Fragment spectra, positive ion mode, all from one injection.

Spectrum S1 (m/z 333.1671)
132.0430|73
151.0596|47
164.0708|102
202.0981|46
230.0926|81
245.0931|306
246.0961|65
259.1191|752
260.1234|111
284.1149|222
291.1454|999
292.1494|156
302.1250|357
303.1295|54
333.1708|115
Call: C15H21N6O3+; most likely C15H20N6O3 as [M+H]+. No structure assigned. (p = 0.71). Eluted at 191 s.
Annotated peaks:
- 302.1250 C14H16N5O3+ (loss of CH5N)
- 291.1454 C14H19N4O3+ (loss of CH2N2)
- 284.1149 C14H14N5O2+ (loss of CH7NO)
- 259.1191 C13H15N4O2+ (loss of C2H6N2O)
- 245.0931 C13H13N2O3+ (loss of C2H8N4)
- 230.0926 C12H12N3O2+
- 164.0708 C9H10NO2+
- 151.0596 C6H7N4O+
- 132.0430 C8H6NO+

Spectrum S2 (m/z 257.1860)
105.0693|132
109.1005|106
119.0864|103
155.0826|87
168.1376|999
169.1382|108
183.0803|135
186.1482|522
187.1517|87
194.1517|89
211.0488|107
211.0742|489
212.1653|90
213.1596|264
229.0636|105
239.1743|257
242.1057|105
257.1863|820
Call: Tentative composition C13H25N2O3+. This scan alone may not settle the call. (p = 0.73). Eluted at 202 s.
Annotated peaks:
- 257.1863 C13H25N2O3+ (precursor)
- 239.1743 C13H23N2O2+ (loss of H2O)
- 213.1596 C11H21N2O2+ (loss of C2H4O)
- 212.1653 C12H22NO2+ (loss of CH3NO)
- 194.1517 C12H20NO+ (loss of CH5NO2)
- 186.1482 C10H20NO2+ (loss of C3H5NO)
- 168.1376 C10H18NO+ (loss of C3H7NO2)
- 155.0826 C7H11N2O2+
- 119.0864 C9H11+
- 109.1005 C8H13+
- 105.0693 C8H9+

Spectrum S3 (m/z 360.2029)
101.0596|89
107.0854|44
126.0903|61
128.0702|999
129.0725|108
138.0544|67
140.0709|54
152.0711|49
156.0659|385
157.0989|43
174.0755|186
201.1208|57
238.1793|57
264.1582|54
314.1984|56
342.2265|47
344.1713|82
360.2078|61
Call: C17H30NO7+; most likely C17H29NO7 as [M+H]+. No structure assigned. (p = 0.85). Eluted at 186 s.
Annotated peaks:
- 344.1713 C16H26NO7+ (loss of CH4)
- 314.1984 C16H28NO5+ (loss of CH2O2)
- 264.1582 C15H22NO3+ (loss of C2H8O4)
- 238.1793 C14H24NO2+
- 174.0755 C7H12NO4+
- 157.0989 C12H13+
- 156.0659 C7H10NO3+
- 152.0711 C8H10NO2+
- 140.0709 C7H10NO2+
- 138.0544 C7H8NO2+
- 128.0702 C6H10NO2+
- 126.0903 C7H12NO+
- 107.0854 C8H11+
- 101.0596 C5H9O2+

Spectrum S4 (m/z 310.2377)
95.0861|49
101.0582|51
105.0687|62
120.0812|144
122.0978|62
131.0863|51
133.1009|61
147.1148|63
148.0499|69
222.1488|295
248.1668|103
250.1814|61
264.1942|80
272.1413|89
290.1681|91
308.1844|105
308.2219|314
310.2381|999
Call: Tentative composition C18H32NO3+. (p = 0.61). Eluted at 193 s.
Annotated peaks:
- 310.2381 C18H32NO3+ (precursor)
- 264.1942 C16H26NO2+ (loss of C2H6O)
- 250.1814 C15H24NO2+ (loss of C3H8O)
- 222.1488 C13H20NO2+ (loss of C5H12O)
- 147.1148 C11H15+
- 133.1009 C10H13+
- 131.0863 C10H11+
- 122.0978 C8H12N+
- 120.0812 C8H10N+
- 105.0687 C8H9+
- 101.0582 C5H9O2+
- 95.0861 C7H11+

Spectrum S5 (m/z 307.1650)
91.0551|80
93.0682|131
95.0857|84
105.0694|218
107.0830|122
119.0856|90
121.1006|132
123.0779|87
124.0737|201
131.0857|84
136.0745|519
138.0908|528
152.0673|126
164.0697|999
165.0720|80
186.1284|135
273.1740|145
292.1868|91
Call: Tentative composition C16H23N2O4+. This scan alone may not settle the call. (p = 0.78). Eluted at 203 s.
Annotated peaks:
- 186.1284 C13H16N+
- 164.0697 C9H10NO2+
- 138.0908 C8H12NO+
- 136.0745 C8H10NO+
- 131.0857 C10H11+
- 124.0737 C7H10NO+
- 123.0779 C3H11N2O3+
- 121.1006 C9H13+
- 119.0856 C9H11+
- 107.0830 C3H11N2O2+
- 105.0694 C8H9+
- 95.0857 C7H11+
- 93.0682 C7H9+
- 91.0551 C7H7+

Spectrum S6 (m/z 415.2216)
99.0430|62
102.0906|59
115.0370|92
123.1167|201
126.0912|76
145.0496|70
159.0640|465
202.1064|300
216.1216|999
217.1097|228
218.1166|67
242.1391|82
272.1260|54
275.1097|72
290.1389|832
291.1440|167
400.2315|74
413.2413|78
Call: Tentative formulas, best first: C23H31N2O5+ 0.34. Eluted at 180 s.

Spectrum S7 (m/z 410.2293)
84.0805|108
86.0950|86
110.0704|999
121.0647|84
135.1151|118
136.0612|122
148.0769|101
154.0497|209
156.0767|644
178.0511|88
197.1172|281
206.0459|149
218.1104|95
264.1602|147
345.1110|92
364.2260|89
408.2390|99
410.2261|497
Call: By mass alone: 86.0950 C5H12N+, 84.0805 C5H10N+. Tentative formulas, best first: C20H32N3O6+ 0.37; C25H32NO4+ 0.22; C18H37NO7P+ 0.16. Eluted at 196 s.

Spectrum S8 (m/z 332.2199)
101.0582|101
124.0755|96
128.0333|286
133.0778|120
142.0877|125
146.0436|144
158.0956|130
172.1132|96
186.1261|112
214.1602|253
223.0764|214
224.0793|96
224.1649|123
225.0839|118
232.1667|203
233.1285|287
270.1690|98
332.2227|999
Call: Tentative composition C20H30NO3+. This scan alone may not settle the call. (p = 0.79). Eluted at 175 s.
Annotated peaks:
- 332.2227 C20H30NO3+ (precursor)
- 232.1667 C15H22NO+
- 224.1649 C13H22NO2+
- 214.1602 C15H20N+
- 186.1261 C13H16N+
- 172.1132 C12H14N+
- 158.0956 C11H12N+
- 142.0877 C7H12NO2+
- 128.0333 C5H6NO3+
- 124.0755 C7H10NO+
- 101.0582 C5H9O2+

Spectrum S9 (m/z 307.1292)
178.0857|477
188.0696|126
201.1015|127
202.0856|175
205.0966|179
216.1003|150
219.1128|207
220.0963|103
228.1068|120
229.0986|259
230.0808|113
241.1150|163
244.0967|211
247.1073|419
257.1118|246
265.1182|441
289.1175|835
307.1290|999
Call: C15H19N2O5+; most likely C15H18N2O5 as [M+H]+. No structure assigned. (p = 0.80). Eluted at 186 s.
Annotated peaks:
- 307.1290 C15H19N2O5+ (precursor)
- 289.1175 C15H17N2O4+ (loss of H2O)
- 265.1182 C13H17N2O4+ (loss of C2H2O)
- 257.1118 C11H17N2O5+ (loss of C4H2)
- 247.1073 C13H15N2O3+ (loss of C2H4O2)
- 244.0967 C14H14NO3+ (loss of CH5NO2)
- 241.1150 C11H17N2O4+ (loss of C4H2O)
- 230.0808 C13H12NO3+ (loss of C2H7NO2)
- 229.0986 C13H13N2O2+ (loss of C2H6O3)
- 220.0963 C12H14NO3+ (loss of C3H5NO2)
- 219.1128 C12H15N2O2+ (loss of C3H4O3)
- 216.1003 C13H14NO2+ (loss of C2H5NO3)
- 205.0966 C11H13N2O2+
- 202.0856 C12H12NO2+
- 201.1015 C12H13N2O+
- 188.0696 C11H10NO2+
- 178.0857 C10H12NO2+

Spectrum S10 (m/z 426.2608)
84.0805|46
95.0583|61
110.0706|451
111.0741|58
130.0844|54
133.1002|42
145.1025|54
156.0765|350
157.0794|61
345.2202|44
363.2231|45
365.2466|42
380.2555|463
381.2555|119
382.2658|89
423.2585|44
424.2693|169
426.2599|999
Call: C21H36N3O6+; most likely C21H35N3O6 as [M+H]+. No structure assigned. This scan alone may not settle the call. (p = 0.82). Eluted at 204 s.
Annotated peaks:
- 426.2599 C21H36N3O6+ (precursor)
- 382.2658 C20H36N3O4+ (loss of CO2)
- 380.2555 C20H34N3O4+ (loss of CH2O2)
- 363.2231 C20H31N2O4+ (loss of CH5NO2)
- 156.0765 C6H10N3O2+
- 145.1025 C11H13+
- 133.1002 C10H13+
- 130.0844 C6H12NO2+
- 110.0706 C5H8N3+
- 95.0583 C5H7N2+
- 84.0805 C5H10N+

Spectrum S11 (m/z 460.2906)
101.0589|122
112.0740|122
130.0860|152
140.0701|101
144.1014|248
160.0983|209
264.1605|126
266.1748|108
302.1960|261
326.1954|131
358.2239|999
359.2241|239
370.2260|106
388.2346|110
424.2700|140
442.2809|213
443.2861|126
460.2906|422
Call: Losses from the precursor: H2O to 442.2809, 2 H2O to 424.2700. Eluted at 201 s.

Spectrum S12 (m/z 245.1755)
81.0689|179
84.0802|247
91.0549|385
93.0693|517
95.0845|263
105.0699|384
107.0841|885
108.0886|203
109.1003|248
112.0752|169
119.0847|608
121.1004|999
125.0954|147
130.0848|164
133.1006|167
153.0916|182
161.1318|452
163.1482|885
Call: By mass alone: 84.0802 C5H10N+. Tentative formulas, best first: C14H21N4+ 0.28. Eluted at 197 s.

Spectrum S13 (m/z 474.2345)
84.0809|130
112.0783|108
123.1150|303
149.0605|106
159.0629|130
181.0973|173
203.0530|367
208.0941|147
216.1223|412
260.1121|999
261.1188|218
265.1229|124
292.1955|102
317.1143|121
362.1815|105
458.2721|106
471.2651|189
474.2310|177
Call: By mass alone: 84.0809 C5H10N+. Eluted at 192 s.

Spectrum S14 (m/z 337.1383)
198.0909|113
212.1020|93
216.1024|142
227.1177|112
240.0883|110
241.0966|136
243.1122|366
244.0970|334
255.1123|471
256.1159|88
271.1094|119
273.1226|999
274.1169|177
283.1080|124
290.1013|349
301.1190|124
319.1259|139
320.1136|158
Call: C16H21N2O6+; most likely C16H20N2O6 as [M+H]+. No structure assigned. (p = 0.75). Eluted at 175 s.
Annotated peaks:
- 320.1136 C16H18NO6+ (loss of NH3)
- 319.1259 C16H19N2O5+ (loss of H2O)
- 301.1190 C16H17N2O4+ (loss of 2 H2O)
- 290.1013 C15H16NO5+ (loss of CH5NO)
- 283.1080 C16H15N2O3+ (loss of 3 H2O)
- 273.1226 C15H17N2O3+ (loss of CH2O2 + H2O)
- 271.1094 C15H15N2O3+ (loss of CH6O3)
- 255.1123 C15H15N2O2+ (loss of CH6O4)
- 244.0970 C14H14NO3+ (loss of C2H7NO3)
- 243.1122 C14H15N2O2+ (loss of C2H6O4)
- 241.0966 C14H13N2O2+ (loss of C2H8O4)
- 227.1177 C14H15N2O+
- 216.1024 C13H14NO2+
- 198.0909 C13H12NO+

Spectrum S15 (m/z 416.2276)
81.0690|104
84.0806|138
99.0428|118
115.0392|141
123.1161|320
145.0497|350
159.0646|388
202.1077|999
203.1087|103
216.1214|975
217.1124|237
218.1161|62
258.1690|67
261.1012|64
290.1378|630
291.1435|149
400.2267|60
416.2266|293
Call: C20H34NO8+; most likely C20H33NO8 as [M+H]+. No structure assigned. This scan alone may not settle the call. (p = 0.75). Eluted at 181 s.
Possible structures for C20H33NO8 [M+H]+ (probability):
- COC(=O)CCC(=O)OCCN1C(C)(C)CC(OC(=O)CCC(=O)O)CC1(C)C (in silico): 0.10
- not listed: 0.90
Annotated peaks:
- 258.1690 C13H24NO4+
- 216.1214 C10H18NO4+
- 202.1077 C9H16NO4+
- 159.0646 C7H11O4+
- 145.0497 C6H9O4+
- 123.1161 C9H15+
- 115.0392 C5H7O3+
- 99.0428 C5H7O2+
- 84.0806 C5H10N+
- 81.0690 C6H9+

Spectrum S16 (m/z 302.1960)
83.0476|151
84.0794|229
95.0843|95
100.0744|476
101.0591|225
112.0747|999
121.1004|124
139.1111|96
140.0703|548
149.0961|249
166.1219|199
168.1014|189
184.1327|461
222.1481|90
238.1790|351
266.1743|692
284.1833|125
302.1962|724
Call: C15H28NO5+; most likely C15H27NO5 as [M+H]+. No structure assigned. (p = 0.80). Eluted at 179 s.
Annotated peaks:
- 302.1962 C15H28NO5+ (precursor)
- 284.1833 C15H26NO4+ (loss of H2O)
- 266.1743 C15H24NO3+ (loss of 2 H2O)
- 238.1790 C14H24NO2+ (loss of CH2O2 + H2O)
- 222.1481 C13H20NO2+ (loss of C2H8O3)
- 184.1327 C10H18NO2+
- 168.1014 C9H14NO2+
- 166.1219 C10H16NO+
- 149.0961 C10H13O+
- 140.0703 C7H10NO2+
- 139.1111 C9H15O+
- 121.1004 C9H13+
- 112.0747 C6H10NO+
- 101.0591 C5H9O2+
- 100.0744 C5H10NO+
- 95.0843 C7H11+
- 84.0794 C5H10N+
- 83.0476 C5H7O+

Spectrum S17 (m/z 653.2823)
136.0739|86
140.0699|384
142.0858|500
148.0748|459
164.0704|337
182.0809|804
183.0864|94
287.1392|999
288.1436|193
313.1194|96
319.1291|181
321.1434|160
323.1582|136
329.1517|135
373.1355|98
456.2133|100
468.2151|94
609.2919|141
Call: Tentative composition C33H41N4O10+. (p = 0.52). Eluted at 188 s.
Annotated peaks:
- 609.2919 C32H41N4O8+ (loss of CO2)
- 321.1434 C16H21N2O5+
- 182.0809 C9H12NO3+
- 164.0704 C9H10NO2+
- 148.0748 C9H10NO+
- 142.0858 C7H12NO2+
- 140.0699 C7H10NO2+

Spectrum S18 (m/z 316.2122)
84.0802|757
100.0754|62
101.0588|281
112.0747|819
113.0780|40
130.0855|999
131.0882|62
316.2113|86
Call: C16H30NO5+; most likely C16H29NO5 as [M+H]+. No structure assigned. (p = 0.72). Eluted at 191 s.
Annotated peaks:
- 316.2113 C16H30NO5+ (precursor)
- 130.0855 C6H12NO2+
- 112.0747 C6H10NO+
- 101.0588 C5H9O2+
- 100.0754 C5H10NO+
- 84.0802 C5H10N+

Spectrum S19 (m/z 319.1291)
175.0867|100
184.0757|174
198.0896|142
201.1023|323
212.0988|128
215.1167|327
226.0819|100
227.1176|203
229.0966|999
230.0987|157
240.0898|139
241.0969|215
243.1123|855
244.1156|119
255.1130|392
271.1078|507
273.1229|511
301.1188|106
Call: C16H19N2O5+; most likely C16H18N2O5 as [M+H]+. No structure assigned. (p = 0.90). Eluted at 188 s.
Annotated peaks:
- 301.1188 C16H17N2O4+ (loss of H2O)
- 273.1229 C15H17N2O3+ (loss of CH2O2)
- 271.1078 C15H15N2O3+ (loss of CH4O2)
- 255.1130 C15H15N2O2+ (loss of CH2O2 + H2O)
- 243.1123 C14H15N2O2+ (loss of C2H4O3)
- 241.0969 C14H13N2O2+ (loss of C2H6O3)
- 229.0966 C13H13N2O2+ (loss of C3H6O3)
- 227.1176 C14H15N2O+ (loss of C2H4O4)
- 215.1167 C13H15N2O+
- 201.1023 C12H13N2O+
- 198.0896 C13H12NO+
- 184.0757 C12H10NO+
- 175.0867 C10H11N2O+

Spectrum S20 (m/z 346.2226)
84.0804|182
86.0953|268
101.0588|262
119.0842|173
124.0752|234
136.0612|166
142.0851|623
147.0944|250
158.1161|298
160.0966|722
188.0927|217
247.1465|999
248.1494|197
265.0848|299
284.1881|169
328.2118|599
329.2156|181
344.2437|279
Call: Tentative composition C17H32NO6+. This scan alone may not settle the call. (p = 0.78). Eluted at 190 s.
Annotated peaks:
- 328.2118 C17H30NO5+ (loss of H2O)
- 188.0927 C8H14NO4+
- 160.0966 C7H14NO3+
- 158.1161 C8H16NO2+
- 142.0851 C7H12NO2+
- 136.0612 C4H10NO4+
- 124.0752 C7H10NO+
- 119.0842 C9H11+
- 101.0588 C5H9O2+
- 86.0953 C5H12N+
- 84.0804 C5H10N+

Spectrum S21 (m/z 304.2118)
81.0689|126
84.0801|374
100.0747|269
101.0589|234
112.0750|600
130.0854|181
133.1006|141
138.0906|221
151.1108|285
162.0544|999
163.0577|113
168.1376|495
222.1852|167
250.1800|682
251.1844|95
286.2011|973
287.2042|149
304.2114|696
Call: C15H30NO5+; most likely C15H29NO5 as [M+H]+. No structure assigned. Likely class: Fatty Acyls. (p = 0.99). Eluted at 183 s.
Possible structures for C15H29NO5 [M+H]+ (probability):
- O=C(O)CCCCCCCC(O)CNCCCCC(=O)O (in silico): 0.11
- not listed: 0.89
Annotated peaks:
- 304.2114 C15H30NO5+ (precursor)
- 286.2011 C15H28NO4+ (loss of H2O)
- 250.1800 C15H24NO2+ (loss of 3 H2O)
- 222.1852 C14H24NO+ (loss of CH6O4)
- 168.1376 C10H18NO+
- 151.1108 C10H15O+
- 138.0906 C8H12NO+
- 133.1006 C10H13+
- 130.0854 C6H12NO2+
- 112.0750 C6H10NO+
- 101.0589 C5H9O2+
- 100.0747 C5H10NO+
- 84.0801 C5H10N+
- 81.0689 C6H9+

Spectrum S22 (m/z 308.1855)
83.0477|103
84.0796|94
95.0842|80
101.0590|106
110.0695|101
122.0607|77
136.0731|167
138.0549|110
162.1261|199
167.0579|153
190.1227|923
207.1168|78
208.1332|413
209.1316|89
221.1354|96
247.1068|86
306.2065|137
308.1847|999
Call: Tentative composition C17H26NO4+. (p = 0.61). Eluted at 178 s.
Annotated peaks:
- 308.1847 C17H26NO4+ (precursor)
- 209.1316 C16H17+ (loss of CH9NO4)
- 208.1332 C12H18NO2+
- 207.1168 C16H15+
- 190.1227 C12H16NO+
- 162.1261 C11H16N+
- 138.0549 C7H8NO2+
- 122.0607 C7H8NO+
- 101.0590 C5H9O2+
- 95.0842 C7H11+
- 84.0796 C5H10N+
- 83.0477 C5H7O+

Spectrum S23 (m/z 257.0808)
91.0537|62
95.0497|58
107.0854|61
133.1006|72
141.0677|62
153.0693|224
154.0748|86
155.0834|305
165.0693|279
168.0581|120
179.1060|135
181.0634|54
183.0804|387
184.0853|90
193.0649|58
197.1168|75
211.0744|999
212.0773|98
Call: C15H13O4+; most likely C15H12O4 as [M+H]+. No structure assigned. (p = 0.82). Eluted at 198 s.
Possible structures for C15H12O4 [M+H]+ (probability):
- 2-pyrano[4,3-c]chromen-9-ylpropanoic acid, CC(C(=O)O)c1ccc2c(c1)C1=COC=CC1=CO2: 0.17
- 2-dibenzo-p-dioxin-2-ylpropanoic acid, CC(C(=O)O)c1ccc2c(c1)Oc1ccccc1O2: 0.04
- not listed: 0.79
Annotated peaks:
- 211.0744 C14H11O2+ (loss of CH2O2)
- 193.0649 C14H9O+ (loss of CH2O2 + H2O)
- 183.0804 C13H11O+ (loss of C2H2O3)
- 181.0634 C13H9O+ (loss of C2H4O3)
- 165.0693 C13H9+ (loss of C2H4O4)
- 155.0834 C12H11+
- 153.0693 C12H9+
- 141.0677 C11H9+
- 95.0497 C6H7O+
- 91.0537 C7H7+

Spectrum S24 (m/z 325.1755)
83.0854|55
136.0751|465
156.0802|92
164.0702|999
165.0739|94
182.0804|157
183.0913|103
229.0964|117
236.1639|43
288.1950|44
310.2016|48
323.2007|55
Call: Tentative composition C16H25N2O5+. This scan alone may not settle the call. (p = 0.85). Eluted at 195 s.
Annotated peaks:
- 236.1639 C14H22NO2+ (loss of C2H3NO3)
- 229.0964 C13H13N2O2+ (loss of C3H12O3)
- 182.0804 C9H12NO3+
- 164.0702 C9H10NO2+
- 156.0802 C11H10N+
- 136.0751 C8H10NO+
- 83.0854 C6H11+

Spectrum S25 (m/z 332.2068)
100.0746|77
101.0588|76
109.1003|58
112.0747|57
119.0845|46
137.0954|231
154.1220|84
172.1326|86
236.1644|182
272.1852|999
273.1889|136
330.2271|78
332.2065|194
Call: C16H30NO6+; most likely C16H29NO6 as [M+H]+. No structure assigned. (p = 0.77). Eluted at 184 s.
Annotated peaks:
- 332.2065 C16H30NO6+ (precursor)
- 272.1852 C14H26NO4+ (loss of C2H4O2)
- 236.1644 C14H22NO2+ (loss of C2H8O4)
- 172.1326 C9H18NO2+
- 154.1220 C9H16NO+
- 137.0954 C9H13O+
- 119.0845 C9H11+
- 112.0747 C6H10NO+
- 109.1003 C8H13+
- 101.0588 C5H9O2+
- 100.0746 C5H10NO+

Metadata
Organism: Ceratotherium simum simum
MS platform: maXis
Preparation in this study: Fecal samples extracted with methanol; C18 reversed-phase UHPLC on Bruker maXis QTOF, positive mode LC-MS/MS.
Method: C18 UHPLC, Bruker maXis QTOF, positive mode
Extract: methanol
Material: feces
Title: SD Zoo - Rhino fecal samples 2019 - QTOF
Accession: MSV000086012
